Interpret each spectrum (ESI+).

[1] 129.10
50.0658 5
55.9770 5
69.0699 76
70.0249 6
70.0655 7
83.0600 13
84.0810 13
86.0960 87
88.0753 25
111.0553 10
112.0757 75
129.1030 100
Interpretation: Fragments with one fitting formula: 88.0753 C4H10NO+, 86.0960 C5H12N+, 83.0600 C4H7N2+. Often a marker: 86.0960 (leucine or isoleucine immonium); isomers are possible. RT 7.1 min.

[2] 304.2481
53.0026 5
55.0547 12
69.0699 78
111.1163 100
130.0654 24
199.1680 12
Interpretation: Fragments with one fitting formula: 69.0699 C5H9+, 55.0547 C4H7+. RT 6.9 min.

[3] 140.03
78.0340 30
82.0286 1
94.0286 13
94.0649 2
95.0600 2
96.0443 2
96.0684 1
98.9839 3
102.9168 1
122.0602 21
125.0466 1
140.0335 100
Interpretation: Unknown. RT 7.0 min.

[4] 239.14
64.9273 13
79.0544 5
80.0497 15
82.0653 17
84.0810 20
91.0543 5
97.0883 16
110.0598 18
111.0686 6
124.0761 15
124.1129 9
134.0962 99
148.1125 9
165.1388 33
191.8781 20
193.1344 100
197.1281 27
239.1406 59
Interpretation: Fragments with one fitting formula: 165.1388 C10H17N2+, 148.1125 C10H14N+, 134.0962 C9H12N+, 124.0761 C7H10NO+, 110.0598 C6H8NO+, 91.0543 C7H7+, 84.0810 C5H10N+, 82.0653 C5H8N+, 80.0497 C5H6N+, 79.0544 C6H7+. Often a marker: 84.0810 (lysine or pipecolate immonium); isomers are possible. RT 6.9 min.

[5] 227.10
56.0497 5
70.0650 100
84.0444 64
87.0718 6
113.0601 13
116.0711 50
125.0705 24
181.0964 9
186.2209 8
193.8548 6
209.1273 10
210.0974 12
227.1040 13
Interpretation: Fragments with one fitting formula: 113.0601 C6H9O2+, 84.0444 C4H6NO+, 70.0650 C4H8N+. Often a marker: 84.0444 (glutamate or glutamine fragment), 70.0650 (proline immonium); isomers are possible. RT 6.9 min.

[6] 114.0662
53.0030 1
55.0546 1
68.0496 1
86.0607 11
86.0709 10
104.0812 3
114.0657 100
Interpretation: Fragments with one fitting formula: 86.0709 C3H8N3+, 68.0496 C4H6N+, 55.0546 C4H7+. RT 7.0 min.

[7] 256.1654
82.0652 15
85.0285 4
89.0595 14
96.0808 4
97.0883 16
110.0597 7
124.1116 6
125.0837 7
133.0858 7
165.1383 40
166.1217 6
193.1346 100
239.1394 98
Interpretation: Fragments with one fitting formula: 165.1383 C10H17N2+, 133.0858 C6H13O3+, 124.1116 C8H14N+, 110.0597 C6H8NO+, 89.0595 C4H9O2+, 82.0652 C5H8N+. RT 6.9 min.

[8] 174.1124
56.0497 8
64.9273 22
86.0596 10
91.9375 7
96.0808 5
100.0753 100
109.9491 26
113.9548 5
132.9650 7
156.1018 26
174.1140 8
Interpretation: Fragments with one fitting formula: 156.1018 C8H14NO2+, 100.0753 C5H10NO+, 96.0808 C6H10N+, 86.0596 C4H8NO+, 56.0497 C3H6N+. RT 7.0 min.

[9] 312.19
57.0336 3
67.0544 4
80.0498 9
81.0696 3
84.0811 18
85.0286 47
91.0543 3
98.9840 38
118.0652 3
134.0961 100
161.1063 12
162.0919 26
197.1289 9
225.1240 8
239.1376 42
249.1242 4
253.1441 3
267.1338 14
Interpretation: Fragments with one fitting formula: 134.0961 C9H12N+, 85.0286 C4H5O2+, 84.0811 C5H10N+, 80.0498 C5H6N+. Often a marker: 84.0811 (lysine or pipecolate immonium); isomers are possible. RT 7.1 min.

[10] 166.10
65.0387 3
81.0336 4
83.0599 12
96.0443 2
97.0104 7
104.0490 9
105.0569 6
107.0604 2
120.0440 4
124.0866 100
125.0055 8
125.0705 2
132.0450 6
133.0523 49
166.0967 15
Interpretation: Unknown. RT 7.0 min.

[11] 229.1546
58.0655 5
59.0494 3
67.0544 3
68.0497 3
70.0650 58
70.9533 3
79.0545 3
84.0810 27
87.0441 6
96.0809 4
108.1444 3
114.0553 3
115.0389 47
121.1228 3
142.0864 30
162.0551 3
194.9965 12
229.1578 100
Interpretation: Fragments with one fitting formula: 142.0864 C7H12NO2+, 115.0389 C5H7O3+, 114.0553 C5H8NO2+, 96.0809 C6H10N+, 87.0441 C4H7O2+, 84.0810 C5H10N+, 70.0650 C4H8N+, 67.0544 C5H7+, 59.0494 C3H7O+, 58.0655 C3H8N+. Often a marker: 84.0810 (lysine or pipecolate immonium), 70.0650 (proline immonium); isomers are possible. RT 7.1 min.

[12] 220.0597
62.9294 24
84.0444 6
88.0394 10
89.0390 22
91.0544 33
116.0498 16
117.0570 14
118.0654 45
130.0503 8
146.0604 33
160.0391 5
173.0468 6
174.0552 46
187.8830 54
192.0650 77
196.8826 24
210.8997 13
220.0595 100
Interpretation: Fragments with one fitting formula: 130.0503 C5H8NO3+, 118.0654 C8H8N+, 116.0498 C8H6N+, 91.0544 C7H7+, 89.0390 C7H5+, 88.0394 C3H6NO2+, 84.0444 C4H6NO+. Often a marker: 91.0544 (benzyl or tropylium); isomers are possible. RT 7.1 min.

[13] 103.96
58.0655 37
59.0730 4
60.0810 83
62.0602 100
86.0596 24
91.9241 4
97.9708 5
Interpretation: Not annotated. RT 7.0 min.

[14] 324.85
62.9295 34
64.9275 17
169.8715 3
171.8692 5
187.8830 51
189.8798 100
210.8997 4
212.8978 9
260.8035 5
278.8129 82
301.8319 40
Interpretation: Reads as inorganic or metal-containing ion. Estimated probability 0.80. RT 7.1 min.

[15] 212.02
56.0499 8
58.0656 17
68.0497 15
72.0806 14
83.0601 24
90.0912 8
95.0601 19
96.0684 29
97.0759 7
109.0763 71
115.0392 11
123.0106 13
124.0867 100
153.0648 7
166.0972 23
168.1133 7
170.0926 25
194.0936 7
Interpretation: Fragments with one fitting formula: 95.0601 C5H7N2+. RT 6.9 min.

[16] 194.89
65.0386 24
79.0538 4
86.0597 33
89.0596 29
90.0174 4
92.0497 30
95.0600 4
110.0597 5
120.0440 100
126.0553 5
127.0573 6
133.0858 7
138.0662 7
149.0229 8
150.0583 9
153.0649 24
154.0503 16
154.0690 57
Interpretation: Unknown. RT 6.9 min.

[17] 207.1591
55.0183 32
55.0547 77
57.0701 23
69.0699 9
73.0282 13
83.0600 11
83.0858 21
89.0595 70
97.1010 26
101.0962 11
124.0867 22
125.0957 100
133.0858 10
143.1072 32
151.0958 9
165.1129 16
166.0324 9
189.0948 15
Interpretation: Fragments with one fitting formula: 165.1129 C8H13N4+, 133.0858 C6H13O3+, 124.0867 C6H10N3+, 101.0962 C6H13O+, 89.0595 C4H9O2+, 83.0600 C4H7N2+, 57.0701 C4H9+. Often a marker: 89.0595 (polyethylene glycol unit); isomers are possible. RT 7.1 min.

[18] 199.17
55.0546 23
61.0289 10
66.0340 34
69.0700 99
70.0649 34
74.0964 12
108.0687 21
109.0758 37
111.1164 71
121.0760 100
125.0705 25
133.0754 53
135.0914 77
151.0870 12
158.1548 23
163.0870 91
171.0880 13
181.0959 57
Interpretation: Fragments with one fitting formula: 111.1164 C8H15+, 69.0700 C5H9+, 61.0289 C2H5O2+, 55.0546 C4H7+. RT 7.0 min.

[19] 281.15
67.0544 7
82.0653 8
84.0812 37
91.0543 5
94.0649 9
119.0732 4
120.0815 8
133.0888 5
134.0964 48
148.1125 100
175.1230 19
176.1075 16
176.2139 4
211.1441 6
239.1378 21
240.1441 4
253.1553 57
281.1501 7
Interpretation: Fragments with one fitting formula: 148.1125 C10H14N+, 134.0964 C9H12N+, 94.0649 C6H8N+, 84.0812 C5H10N+, 82.0653 C5H8N+, 67.0544 C5H7+. Often a marker: 84.0812 (lysine or pipecolate immonium); isomers are possible. RT 7.1 min.

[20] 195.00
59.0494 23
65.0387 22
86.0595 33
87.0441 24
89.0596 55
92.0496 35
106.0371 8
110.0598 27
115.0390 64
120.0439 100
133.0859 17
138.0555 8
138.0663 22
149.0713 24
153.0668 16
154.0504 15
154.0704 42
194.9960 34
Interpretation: No annotation. RT 7.1 min.

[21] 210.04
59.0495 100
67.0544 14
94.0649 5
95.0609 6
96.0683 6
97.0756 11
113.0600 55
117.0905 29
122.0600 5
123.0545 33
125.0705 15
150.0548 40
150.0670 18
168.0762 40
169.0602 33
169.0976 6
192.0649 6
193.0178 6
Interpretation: Fragments with one fitting formula: 67.0544 C5H7+. RT 6.9 min.

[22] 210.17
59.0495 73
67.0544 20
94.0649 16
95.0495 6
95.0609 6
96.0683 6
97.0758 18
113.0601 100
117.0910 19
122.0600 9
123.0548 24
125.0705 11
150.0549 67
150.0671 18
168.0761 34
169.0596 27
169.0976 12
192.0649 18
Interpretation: Fragments with one fitting formula: 97.0758 C5H9N2+. RT 7.0 min.

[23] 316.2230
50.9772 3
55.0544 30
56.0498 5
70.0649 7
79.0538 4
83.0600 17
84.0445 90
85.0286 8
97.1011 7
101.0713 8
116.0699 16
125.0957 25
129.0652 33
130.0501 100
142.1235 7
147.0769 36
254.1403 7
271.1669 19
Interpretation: Fragments with one fitting formula: 147.0769 C5H11N2O3+, 130.0501 C5H8NO3+, 125.0957 C8H13O+, 101.0713 C4H9N2O+, 97.1011 C7H13+, 85.0286 C4H5O2+, 84.0445 C4H6NO+, 83.0600 C4H7N2+, 70.0649 C4H8N+, 56.0498 C3H6N+, 55.0544 C4H7+. Often a marker: 84.0445 (glutamate or glutamine fragment); isomers are possible. RT 7.0 min.

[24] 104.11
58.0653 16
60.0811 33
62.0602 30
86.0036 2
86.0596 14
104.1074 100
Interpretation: Unassigned. RT 7.0 min.

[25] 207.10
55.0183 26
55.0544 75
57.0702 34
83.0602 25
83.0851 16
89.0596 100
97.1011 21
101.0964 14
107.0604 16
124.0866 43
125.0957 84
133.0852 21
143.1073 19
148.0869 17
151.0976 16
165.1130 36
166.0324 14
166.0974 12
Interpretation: Fragments with one fitting formula: 166.0974 C8H12N3O+, 151.0976 C7H11N4+, 148.0869 C8H10N3+, 125.0957 C8H13O+, 124.0866 C6H10N3+, 101.0964 C6H13O+, 97.1011 C7H13+, 89.0596 C4H9O2+, 83.0851 C6H11+, 83.0602 C4H7N2+, 57.0702 C4H9+, 55.0544 C4H7+, 55.0183 C3H3O+. Often a marker: 89.0596 (polyethylene glycol unit); isomers are possible. RT 7.0 min.

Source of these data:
Sample origin: Homo sapiens
Instrument: Q Exactive
Clinical group: resistant hypertension patients
Extract: chloroform/methanol/water (1:3:1)
Smoking: ExSmoker
Material: urine
Method: pHILIC, Q Exactive, positive mode MS/MS
Data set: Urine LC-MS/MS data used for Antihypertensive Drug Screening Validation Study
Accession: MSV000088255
